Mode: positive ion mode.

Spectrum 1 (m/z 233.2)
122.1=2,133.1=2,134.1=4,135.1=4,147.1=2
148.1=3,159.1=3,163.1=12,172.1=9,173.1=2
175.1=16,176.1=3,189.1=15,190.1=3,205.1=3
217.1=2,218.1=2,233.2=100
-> Tentative composition C14H21N2O+. tR 116 s.

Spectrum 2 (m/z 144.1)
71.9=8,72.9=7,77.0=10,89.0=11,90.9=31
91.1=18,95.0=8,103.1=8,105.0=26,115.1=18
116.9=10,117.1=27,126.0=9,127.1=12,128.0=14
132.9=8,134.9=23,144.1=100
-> Tentative composition C10H10N+. tR 117 s.

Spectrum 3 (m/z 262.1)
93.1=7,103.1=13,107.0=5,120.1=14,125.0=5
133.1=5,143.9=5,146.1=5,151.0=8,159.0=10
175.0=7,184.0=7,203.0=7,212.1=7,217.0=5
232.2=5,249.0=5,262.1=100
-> Tentative composition C11H13NNaO5+. Another ion of the same compound would help confirm this. tR 122 s.

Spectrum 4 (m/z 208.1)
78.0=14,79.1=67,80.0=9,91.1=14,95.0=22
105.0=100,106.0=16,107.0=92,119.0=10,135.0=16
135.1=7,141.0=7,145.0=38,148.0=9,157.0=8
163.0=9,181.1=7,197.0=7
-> Ion formula C10H10NO4+; adduct and structure open. tR 125 s.

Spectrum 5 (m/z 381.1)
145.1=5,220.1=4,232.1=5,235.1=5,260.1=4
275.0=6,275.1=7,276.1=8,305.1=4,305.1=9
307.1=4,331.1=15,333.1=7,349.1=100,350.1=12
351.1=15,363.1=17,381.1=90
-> Tentative composition C20H17N2O6+. tR 136 s.

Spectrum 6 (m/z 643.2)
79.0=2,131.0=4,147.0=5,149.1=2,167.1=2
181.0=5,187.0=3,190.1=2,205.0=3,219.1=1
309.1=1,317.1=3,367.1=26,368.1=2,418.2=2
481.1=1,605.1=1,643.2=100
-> [M+Na]+ of C30H36O14; a weak lead is CC1=C2C(OC3OC(CO)C(O)C(O)C3O)OC=CC2(OC2OC(C)C(O)C(O)C2OC(=O)C=Cc2ccccc2)C(=O)C1 or something close to it. tR 156 s.
Structure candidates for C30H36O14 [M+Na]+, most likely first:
- CC1=C2C(OC3OC(CO)C(O)C(O)C3O)OC=CC2(OC2OC(C)C(O)C(O)C2OC(=O)C=Cc2ccccc2)C(=O)C1, p=52%
- CC1=CC(=O)C2(OC3OC(C)C(O)C(OC(=O)C=Cc4ccccc4)C3O)C=COC(OC3OC(CO)C(O)C(O)C3O)C12, p=24%
- not listed, p=24%

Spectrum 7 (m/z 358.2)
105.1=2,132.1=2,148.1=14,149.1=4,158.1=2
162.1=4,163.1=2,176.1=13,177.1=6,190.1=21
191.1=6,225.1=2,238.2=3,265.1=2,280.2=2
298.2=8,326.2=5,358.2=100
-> Tentative composition C21H28NO4+. tR 158 s.

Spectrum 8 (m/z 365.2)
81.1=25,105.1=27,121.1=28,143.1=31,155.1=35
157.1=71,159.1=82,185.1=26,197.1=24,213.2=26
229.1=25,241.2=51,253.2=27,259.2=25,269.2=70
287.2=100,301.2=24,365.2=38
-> Tentative composition C20H29O6+. tR 180 s.

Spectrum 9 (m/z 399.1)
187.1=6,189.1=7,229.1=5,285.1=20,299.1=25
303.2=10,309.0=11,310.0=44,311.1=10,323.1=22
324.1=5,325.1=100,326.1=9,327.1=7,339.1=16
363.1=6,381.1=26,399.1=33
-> Tentative composition C21H19O8+. tR 182 s.

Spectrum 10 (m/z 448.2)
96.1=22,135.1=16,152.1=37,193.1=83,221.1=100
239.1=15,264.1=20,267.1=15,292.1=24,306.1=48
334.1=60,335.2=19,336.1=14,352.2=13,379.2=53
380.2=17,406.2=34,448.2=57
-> [M+H]+ of C26H29N3O4; a weak lead is notoamide B, CC1(C)C=Cc2c(ccc3c2NC(=O)C32CC34NC(=O)C5(CCCN5C3=O)CC4C2(C)C)O1 or something close to it. This scan alone may not settle the call. tR 184 s.
Structure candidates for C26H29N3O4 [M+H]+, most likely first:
- notoamide B, CC1(C)C=Cc2c(ccc3c2NC(=O)C32CC34NC(=O)C5(CCCN5C3=O)CC4C2(C)C)O1, p=20%
- Speramide A, CC1(C)C=Cc2cc3c(cc2O1)C(=O)C1(CC24NC(=O)C5(CCCN5C2=O)CC4C1(C)C)N3, p=5%
- C=C(C)C1Cc2c(ccc3c2NC(=O)C32CC34NC(=O)C5(CCCN5C3=O)CC4C2(C)C)O1, p=4%
- Amoenamide B, CC1(C)C=Cc2c(ccc3c2NC2(CC45NC(=O)C6(CCCN6C4=O)CC5C2(C)C)C3=O)O1, p=4%
- not listed, p=67%

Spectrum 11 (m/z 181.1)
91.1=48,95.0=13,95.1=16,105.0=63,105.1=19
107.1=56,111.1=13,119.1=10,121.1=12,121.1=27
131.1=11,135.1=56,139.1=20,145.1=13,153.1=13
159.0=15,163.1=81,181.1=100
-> Tentative composition C11H17O2+. This scan alone may not settle the call. tR 186 s.
Structure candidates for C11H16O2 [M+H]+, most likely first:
- Dihydroactinidiolide, CC1(C)CCCC2(C)OC(=O)C=C12, p=47%
- CC12CCC(=O)C=C1CCCC2O, p=4%
- not listed, p=49%

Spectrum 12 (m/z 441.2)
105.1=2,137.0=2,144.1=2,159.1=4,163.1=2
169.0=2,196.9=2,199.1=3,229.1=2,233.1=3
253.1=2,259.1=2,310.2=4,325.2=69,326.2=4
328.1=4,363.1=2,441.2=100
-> Likely formula C24H34O6 ([M+Na]+, ion C24H34NaO6+). tR 213 s.
Structure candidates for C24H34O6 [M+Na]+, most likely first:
- Monacolin X, CC(=O)C(C)C(=O)OC1CC(C)C=C2C=CC(C)C(CCC3CC(O)CC(=O)O3)C21, p=43%
- CC=C(CO)C(=O)OC1CC(C)C=C2C=CC(C)C(CCC3CC(O)CC(=O)O3)C21 (in silico), p=4%
- not listed, p=53%

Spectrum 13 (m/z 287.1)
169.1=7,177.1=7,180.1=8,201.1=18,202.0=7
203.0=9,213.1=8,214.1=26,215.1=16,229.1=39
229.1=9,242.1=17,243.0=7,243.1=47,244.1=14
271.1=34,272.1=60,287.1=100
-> Likely formula C16H14O5 ([M+H]+, ion C16H15O5+). tR 215 s.

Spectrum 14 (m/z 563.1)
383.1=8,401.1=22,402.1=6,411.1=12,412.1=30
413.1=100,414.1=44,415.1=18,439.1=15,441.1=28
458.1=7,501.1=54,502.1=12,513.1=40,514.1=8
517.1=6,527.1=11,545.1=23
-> Likely formula C29H22O12 ([M+H]+, ion C29H23O12+). tR 215 s.

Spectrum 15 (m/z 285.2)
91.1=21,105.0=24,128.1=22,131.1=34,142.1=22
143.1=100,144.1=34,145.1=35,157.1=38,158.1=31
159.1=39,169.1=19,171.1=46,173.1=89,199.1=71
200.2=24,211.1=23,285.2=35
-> Tentative composition C19H25O2+. tR 258 s.
Structure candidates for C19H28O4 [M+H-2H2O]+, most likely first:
- Monacolin J, CC1C=C2C=CC(C)C(CCC3CC(O)CC(=O)O3)C2C(O)C1, p=14%
- not listed, p=86%

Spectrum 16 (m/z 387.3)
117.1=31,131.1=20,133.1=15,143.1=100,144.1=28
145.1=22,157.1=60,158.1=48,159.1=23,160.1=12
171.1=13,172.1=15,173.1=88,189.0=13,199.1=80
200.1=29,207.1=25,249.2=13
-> Likely formula C24H34O4 ([M+H]+, ion C24H35O4+). tR 259 s.
Structure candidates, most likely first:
- Dehydro Lovastatin, CCC(C)C(=O)OC1CC(C)C=C2C=CC(C)C(CCC3CC=CC(=O)O3)C21 as [M+H]+, p=20%
- lovastatin, CCC(C)C(=O)OC1CC(C)C=C2C=CC(C)C(CCC3CC(O)CC(=O)O3)C21 as [M+H-H2O]+, p=13%
- CC(C)CC(=O)OC1CC(C)C=C2C=CC(C)C(CCC3CC(O)CC(=O)O3)C21 as [M+H-H2O]+, p=4%
- not listed, p=63%

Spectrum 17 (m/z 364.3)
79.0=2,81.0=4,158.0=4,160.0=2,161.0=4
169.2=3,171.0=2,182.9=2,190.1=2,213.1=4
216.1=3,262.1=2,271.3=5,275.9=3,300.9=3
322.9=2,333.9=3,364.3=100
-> Tentative composition C23H35NNaO+. Another ion of the same compound would help confirm this. tR 277 s.

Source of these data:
Instrument: Maxis II HD Bruker q-TOF
Study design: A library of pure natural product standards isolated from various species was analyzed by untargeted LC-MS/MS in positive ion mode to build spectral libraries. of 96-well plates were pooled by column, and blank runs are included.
Run type: standard
Title: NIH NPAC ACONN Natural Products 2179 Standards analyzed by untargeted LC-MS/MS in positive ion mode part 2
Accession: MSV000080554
